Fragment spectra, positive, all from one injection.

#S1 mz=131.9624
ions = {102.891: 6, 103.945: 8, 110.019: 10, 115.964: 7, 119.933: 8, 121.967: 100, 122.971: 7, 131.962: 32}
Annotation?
Likely inorganic or metal-containing ion. (p = 0.80). tR 436 s.

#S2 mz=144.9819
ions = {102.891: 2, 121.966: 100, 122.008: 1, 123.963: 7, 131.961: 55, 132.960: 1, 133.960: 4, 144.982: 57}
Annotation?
Likely inorganic or metal-containing ion. (p = 0.80). tR 436 s.

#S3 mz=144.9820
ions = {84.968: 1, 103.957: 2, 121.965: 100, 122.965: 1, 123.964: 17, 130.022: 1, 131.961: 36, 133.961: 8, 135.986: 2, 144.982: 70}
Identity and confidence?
Likely inorganic or metal-containing ion. (p = 0.80). tR 437 s.

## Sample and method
Species: Citrus sinensis
Acquired on: maXis 4G
Preparation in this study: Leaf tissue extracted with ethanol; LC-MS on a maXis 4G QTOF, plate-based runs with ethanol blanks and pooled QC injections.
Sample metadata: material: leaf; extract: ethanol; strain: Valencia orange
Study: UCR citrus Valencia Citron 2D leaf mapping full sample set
